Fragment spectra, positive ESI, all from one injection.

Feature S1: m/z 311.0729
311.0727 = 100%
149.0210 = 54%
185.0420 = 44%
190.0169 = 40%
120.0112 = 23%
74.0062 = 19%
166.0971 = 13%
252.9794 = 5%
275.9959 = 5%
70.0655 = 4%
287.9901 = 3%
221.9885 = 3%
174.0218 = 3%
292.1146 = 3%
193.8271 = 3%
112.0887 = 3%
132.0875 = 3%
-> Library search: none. No confident formula. Precursor loses C6H10O5 to 149.0210. Small ions: 70.0655 C4H8N+. Elutes at 372 s.

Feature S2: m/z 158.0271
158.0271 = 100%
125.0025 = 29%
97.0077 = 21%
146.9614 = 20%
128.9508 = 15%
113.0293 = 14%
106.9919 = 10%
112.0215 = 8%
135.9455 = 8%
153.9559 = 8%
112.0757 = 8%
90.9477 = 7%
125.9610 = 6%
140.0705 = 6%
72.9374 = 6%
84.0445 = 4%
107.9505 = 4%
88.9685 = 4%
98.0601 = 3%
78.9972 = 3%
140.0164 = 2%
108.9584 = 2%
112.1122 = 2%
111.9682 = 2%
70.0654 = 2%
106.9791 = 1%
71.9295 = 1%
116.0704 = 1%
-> Best ion formula, uncertain: C6H8NO2S+. Elutes at 375 s.

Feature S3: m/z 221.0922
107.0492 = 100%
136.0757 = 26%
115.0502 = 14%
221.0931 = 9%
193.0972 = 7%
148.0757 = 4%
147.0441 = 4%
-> [M+H]+ of C11H12N2O3; probably O=C1CNC(=O)C(Cc2ccc(O)cc2)N1 or a near isomer. Likely class: Carboxylic acids and derivatives. Elutes at 362 s.
Ranked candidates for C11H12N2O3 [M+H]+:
O=C1CNC(=O)C(Cc2ccc(O)cc2)N1 (0.72)
5-[(4-hydroxyphenyl)methyl]-1,3-diazinane-2,4-dione, O=C1NCC(Cc2ccc(O)cc2)C(=O)N1 (0.03)
none of these (0.25)
Fragment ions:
107.0492: C7H7O+
115.0502: C4H7N2O2+
136.0757: C8H10NO+
148.0757: C9H10NO+
193.0972: C10H13N2O2+
221.0931: C11H13N2O3+ (precursor)

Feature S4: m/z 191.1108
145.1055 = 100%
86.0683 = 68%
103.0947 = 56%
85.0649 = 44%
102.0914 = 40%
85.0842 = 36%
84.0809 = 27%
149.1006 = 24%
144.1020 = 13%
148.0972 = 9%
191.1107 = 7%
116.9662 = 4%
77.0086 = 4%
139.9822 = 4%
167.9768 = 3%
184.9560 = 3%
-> The ion is C8H16NO4+. What was isolated is the M+1 isotope of that ion. Elutes at 349 s.

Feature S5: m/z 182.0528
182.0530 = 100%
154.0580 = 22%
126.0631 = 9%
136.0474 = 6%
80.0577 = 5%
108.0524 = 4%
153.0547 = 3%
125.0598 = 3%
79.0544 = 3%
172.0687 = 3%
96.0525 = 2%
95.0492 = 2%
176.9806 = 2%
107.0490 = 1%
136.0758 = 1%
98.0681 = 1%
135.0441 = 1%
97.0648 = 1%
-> The ion is C9H9O4+. What was isolated is the M+1 isotope of that ion. Elutes at 380 s.

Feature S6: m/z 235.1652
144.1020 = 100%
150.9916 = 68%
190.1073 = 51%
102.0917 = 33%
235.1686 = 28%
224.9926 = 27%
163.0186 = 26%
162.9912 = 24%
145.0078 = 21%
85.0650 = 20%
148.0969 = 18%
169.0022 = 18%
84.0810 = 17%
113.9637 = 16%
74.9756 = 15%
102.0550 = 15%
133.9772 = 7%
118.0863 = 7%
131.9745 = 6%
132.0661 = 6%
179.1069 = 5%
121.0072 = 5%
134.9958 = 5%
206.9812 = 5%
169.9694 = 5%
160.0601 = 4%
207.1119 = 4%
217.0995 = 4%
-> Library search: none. No confident formula. Precursor loses C2H7N to 190.1073, C3H9NO2 to 144.1020. Small ions: 148.0969 C6H14NO3+, 144.1020 C7H14NO2+, 132.0661 C5H10NO3+, 118.0863 C5H12NO2+, 102.0917 C5H12NO+, 102.0550 C4H8NO2+, 85.0650 C5H9O+, 84.0810 C5H10N+. Elutes at 321 s.

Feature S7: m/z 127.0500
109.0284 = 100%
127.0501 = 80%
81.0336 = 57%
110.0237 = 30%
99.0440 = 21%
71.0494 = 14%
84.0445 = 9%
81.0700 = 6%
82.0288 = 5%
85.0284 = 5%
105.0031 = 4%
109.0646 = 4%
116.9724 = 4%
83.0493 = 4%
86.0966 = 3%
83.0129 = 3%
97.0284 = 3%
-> The ion is C5H7N2O2+. Elutes at 370 s.

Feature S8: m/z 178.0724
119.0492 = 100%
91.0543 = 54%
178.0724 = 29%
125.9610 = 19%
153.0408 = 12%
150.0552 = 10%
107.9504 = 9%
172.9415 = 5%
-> The ion is C7H8N5O+. Possibly formed in the source. Elutes at 331 s.

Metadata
Species: Ampelomyces
MS platform: Q Exactive
Preparation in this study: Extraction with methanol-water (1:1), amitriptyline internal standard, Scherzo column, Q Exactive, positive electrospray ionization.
Sample: extract: methanol-water (1:1); time: 1 month; material: fungal Filtrate; method: Scherzo column, positive ESI, Q Exactive
Data set: Tomato Endophyte Positive Mode
Repository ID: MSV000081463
